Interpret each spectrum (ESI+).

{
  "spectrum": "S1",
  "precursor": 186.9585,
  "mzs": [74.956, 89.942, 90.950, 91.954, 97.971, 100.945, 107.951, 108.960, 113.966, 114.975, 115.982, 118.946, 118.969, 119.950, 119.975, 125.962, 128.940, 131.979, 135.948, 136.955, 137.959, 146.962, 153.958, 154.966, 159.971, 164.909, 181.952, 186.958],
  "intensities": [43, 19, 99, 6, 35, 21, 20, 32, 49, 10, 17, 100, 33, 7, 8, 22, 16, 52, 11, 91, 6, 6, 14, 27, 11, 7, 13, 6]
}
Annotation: Likely inorganic or metal-containing ion. (p = 0.80). Elutes at 13 s.

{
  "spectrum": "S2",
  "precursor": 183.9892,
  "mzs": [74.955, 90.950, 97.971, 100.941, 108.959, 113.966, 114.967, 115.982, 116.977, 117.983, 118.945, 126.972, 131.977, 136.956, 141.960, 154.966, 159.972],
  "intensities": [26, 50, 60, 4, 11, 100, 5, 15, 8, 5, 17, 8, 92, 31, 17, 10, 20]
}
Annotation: Likely inorganic or metal-containing ion. (p = 0.80). Elutes at 13 s.

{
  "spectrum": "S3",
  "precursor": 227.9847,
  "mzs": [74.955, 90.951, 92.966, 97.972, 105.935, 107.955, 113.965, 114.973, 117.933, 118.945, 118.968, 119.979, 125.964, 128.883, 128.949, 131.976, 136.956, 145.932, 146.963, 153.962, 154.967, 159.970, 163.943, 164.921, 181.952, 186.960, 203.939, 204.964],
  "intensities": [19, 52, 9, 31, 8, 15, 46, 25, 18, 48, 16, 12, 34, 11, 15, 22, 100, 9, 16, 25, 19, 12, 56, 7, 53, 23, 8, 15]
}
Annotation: Likely inorganic or metal-containing ion. (p = 0.80). Elutes at 13 s.

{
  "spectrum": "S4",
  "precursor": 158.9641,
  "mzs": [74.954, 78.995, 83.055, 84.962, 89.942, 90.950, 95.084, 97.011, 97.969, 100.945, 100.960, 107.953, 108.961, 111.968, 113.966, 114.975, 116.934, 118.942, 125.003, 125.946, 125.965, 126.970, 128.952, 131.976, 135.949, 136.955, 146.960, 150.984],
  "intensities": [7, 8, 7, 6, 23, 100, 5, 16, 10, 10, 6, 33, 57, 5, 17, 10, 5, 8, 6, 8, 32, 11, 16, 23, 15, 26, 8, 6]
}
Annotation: Likely inorganic or metal-containing ion. (p = 0.80). Elutes at 13 s.

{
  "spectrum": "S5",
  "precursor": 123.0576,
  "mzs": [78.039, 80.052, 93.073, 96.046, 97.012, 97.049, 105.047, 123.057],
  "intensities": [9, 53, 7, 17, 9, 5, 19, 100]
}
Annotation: Precursor loses H2O to 105.047, HCN to 96.046, HNCO to 80.052. Elutes at 20 s.

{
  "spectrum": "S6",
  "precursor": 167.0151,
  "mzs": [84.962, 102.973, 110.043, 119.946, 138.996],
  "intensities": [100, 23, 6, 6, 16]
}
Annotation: Likely inorganic or metal-containing ion. (p = 0.80). Elutes at 22 s.

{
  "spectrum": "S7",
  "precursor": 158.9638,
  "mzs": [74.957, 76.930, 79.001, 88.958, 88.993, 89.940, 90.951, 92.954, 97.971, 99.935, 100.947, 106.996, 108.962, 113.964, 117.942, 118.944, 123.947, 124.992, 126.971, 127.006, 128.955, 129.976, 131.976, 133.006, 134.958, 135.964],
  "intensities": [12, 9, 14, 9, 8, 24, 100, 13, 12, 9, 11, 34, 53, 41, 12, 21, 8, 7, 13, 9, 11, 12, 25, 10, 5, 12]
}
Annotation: Likely inorganic or metal-containing ion. A better scan would help confirm this. (p = 0.77). Elutes at 49 s.

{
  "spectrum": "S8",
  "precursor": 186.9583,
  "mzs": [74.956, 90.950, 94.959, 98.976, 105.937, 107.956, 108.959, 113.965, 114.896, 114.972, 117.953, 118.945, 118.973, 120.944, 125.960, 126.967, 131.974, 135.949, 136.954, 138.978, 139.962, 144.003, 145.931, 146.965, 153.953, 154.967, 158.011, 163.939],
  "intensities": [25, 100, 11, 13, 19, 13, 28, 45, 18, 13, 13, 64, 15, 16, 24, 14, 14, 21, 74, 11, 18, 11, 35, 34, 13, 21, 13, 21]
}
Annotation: Likely inorganic or metal-containing ion. (p = 0.80). Elutes at 50 s.

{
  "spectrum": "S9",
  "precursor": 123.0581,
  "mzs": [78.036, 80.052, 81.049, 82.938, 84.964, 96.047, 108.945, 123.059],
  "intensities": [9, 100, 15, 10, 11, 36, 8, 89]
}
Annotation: Precursor loses HCN to 96.047, HNCO to 80.052. Elutes at 54 s.

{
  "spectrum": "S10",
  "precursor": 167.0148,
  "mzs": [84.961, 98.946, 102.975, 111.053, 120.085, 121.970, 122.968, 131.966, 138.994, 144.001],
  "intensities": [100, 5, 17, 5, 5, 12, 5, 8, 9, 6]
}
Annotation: Likely inorganic or metal-containing ion. (p = 0.80). Elutes at 57 s.

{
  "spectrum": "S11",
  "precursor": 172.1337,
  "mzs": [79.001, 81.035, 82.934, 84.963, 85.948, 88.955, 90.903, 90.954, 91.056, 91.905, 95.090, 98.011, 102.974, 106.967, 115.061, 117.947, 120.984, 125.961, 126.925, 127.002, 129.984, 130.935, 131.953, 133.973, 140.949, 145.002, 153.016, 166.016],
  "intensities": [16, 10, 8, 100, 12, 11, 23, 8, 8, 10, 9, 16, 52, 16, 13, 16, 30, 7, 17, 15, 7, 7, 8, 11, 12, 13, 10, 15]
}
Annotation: Tentative composition C9H18NO2+. Some main peaks are unassigned, so the spectrum may be mixed. Elutes at 62 s.

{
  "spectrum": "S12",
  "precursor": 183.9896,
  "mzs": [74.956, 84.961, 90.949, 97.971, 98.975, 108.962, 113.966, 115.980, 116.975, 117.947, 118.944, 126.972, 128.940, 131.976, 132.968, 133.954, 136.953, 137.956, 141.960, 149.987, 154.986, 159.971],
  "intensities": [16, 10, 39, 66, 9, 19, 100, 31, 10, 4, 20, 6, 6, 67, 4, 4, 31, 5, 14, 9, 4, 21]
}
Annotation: Likely inorganic or metal-containing ion. (p = 0.80). Elutes at 66 s.

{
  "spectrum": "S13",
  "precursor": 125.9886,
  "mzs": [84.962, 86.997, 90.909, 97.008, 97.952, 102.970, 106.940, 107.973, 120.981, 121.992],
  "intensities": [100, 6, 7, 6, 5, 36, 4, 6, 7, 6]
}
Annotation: Likely inorganic or metal-containing ion. (p = 0.80). Elutes at 68 s.

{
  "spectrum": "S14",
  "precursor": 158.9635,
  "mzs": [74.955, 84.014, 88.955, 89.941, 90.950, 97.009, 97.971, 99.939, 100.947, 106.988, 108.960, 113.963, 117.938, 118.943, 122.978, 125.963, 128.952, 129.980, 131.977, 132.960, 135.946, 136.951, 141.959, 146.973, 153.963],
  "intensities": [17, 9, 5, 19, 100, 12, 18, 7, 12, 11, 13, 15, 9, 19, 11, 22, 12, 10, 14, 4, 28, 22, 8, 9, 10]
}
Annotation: Likely inorganic or metal-containing ion. A better scan would help confirm this. (p = 0.78). Elutes at 84 s.

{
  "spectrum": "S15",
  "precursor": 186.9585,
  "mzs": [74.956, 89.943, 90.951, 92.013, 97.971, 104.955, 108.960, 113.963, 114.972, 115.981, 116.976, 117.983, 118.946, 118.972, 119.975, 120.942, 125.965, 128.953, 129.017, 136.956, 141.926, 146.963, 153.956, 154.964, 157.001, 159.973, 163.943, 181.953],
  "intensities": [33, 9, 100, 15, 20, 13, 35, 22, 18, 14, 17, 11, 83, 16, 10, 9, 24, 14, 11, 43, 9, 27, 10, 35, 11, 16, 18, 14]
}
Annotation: Likely inorganic or metal-containing ion. (p = 0.80). Elutes at 87 s.

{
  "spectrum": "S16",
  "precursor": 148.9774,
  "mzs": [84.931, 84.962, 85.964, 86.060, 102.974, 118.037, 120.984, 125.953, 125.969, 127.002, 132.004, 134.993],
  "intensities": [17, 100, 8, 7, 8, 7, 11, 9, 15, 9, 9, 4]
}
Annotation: Probably not a sample metabolite as such: iron adduct ion, FeC2H7NO3+. (p = 0.95). Elutes at 95 s.

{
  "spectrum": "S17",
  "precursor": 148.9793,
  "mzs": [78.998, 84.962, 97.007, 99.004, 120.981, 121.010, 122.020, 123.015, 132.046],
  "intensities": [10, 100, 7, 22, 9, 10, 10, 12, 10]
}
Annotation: Likely inorganic or metal-containing ion. (p = 0.80). Elutes at 98 s.

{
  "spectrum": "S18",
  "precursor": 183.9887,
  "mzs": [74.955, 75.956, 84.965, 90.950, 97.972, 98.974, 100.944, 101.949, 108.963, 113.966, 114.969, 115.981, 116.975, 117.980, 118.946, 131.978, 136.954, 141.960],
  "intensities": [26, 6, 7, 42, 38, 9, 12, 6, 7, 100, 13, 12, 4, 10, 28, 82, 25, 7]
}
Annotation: Likely inorganic or metal-containing ion. (p = 0.80). Elutes at 106 s.

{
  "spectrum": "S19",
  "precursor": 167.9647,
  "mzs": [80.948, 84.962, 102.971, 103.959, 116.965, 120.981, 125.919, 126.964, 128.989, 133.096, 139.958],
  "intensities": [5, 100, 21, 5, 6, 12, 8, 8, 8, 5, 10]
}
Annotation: Likely inorganic or metal-containing ion. (p = 0.80). Elutes at 111 s.

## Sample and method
Organisms in the study include: Mus musculus, Leishmania major
Acquired on: maXis
Title: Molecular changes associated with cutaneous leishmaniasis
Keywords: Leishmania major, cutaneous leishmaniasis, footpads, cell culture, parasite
